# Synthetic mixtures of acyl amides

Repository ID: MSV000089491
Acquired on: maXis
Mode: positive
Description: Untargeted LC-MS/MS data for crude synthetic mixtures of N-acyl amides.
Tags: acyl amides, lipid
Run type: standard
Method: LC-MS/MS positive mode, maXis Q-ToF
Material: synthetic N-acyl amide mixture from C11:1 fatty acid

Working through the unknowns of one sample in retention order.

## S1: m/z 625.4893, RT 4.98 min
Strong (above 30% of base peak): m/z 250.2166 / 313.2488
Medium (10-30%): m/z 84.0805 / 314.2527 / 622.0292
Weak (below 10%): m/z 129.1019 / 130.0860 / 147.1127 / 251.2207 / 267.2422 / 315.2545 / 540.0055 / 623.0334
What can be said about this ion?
The ion at 313.2488 would be the monomer if this is a proton-bound dimer. Small ions: 147.1127 C6H15N2O2+, 130.0860 C6H12NO2+, 84.0805 C5H10N+. Often a marker: 84.0805 (lysine or pipecolate immonium); isomers are possible.

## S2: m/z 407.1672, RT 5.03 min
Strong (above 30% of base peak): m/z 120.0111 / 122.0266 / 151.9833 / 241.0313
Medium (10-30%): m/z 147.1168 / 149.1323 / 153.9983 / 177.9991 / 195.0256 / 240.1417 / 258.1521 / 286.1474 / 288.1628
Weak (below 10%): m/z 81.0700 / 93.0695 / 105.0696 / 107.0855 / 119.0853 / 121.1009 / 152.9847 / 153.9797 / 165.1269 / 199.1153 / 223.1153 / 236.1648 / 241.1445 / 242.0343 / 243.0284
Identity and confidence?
Assigned ions: 241.0313 C6H13N2O4S2+, 240.1417 C13H22NOS+, 151.9833 C3H6NO2S2+, 147.1168 C11H15+, 122.0266 C3H8NO2S+, 120.0111 C3H6NO2S+. Probably FA 11:1 amide of cystine, C17H30N2O5S2, as [M+H]+. (p = 0.70)

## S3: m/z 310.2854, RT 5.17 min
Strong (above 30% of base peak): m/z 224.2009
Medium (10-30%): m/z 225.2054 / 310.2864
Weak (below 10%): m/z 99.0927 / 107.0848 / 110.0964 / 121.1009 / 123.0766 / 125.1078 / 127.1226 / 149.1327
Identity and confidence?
Likely formula C18H35N3O ([M+H]+, ion C18H36N3O+). (p = 0.89)

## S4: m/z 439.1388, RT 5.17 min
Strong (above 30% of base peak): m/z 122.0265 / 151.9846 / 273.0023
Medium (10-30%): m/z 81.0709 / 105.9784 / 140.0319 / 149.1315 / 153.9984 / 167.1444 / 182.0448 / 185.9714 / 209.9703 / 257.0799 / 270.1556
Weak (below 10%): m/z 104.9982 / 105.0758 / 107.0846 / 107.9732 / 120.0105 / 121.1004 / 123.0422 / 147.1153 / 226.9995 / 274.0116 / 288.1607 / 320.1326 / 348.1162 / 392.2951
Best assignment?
Small ions: 149.1315 C11H17+, 121.1004 C9H13+, 107.0846 C8H11+.

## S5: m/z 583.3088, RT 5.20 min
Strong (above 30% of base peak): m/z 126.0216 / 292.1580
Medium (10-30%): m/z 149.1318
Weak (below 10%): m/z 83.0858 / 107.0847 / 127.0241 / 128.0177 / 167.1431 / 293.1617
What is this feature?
Tentatively the lipid FA 11:1 amide of taurine (C13H25NO4S, [2M+H]+). This ion alone may not settle the call. (p = 0.70)

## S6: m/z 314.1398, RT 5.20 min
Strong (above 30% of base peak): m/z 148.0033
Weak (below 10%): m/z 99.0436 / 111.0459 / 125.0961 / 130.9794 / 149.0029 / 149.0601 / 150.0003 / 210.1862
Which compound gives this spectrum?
Likely formula C13H25NO4S ([M+Na]+, ion C13H25NNaO4S+). (p = 0.84)

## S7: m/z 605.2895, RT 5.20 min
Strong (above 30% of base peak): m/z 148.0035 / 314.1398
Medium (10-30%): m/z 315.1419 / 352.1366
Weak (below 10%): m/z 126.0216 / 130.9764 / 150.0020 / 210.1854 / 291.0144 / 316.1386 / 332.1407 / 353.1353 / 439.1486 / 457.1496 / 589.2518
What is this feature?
Tentatively the lipid FA 11:1 amide of taurine (C13H25NO4S, [2M+Na]+). This ion alone may not settle the call. (p = 0.67)

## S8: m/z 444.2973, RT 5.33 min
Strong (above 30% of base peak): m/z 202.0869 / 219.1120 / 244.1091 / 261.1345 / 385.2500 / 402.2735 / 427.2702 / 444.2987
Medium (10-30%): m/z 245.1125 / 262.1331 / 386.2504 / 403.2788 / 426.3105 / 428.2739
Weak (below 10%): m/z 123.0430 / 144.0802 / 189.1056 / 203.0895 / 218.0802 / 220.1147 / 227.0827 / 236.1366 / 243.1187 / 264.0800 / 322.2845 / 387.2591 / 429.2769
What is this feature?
Neutral losses: NH3 to 427.2702. Small ions: 144.0802 C10H10N+.
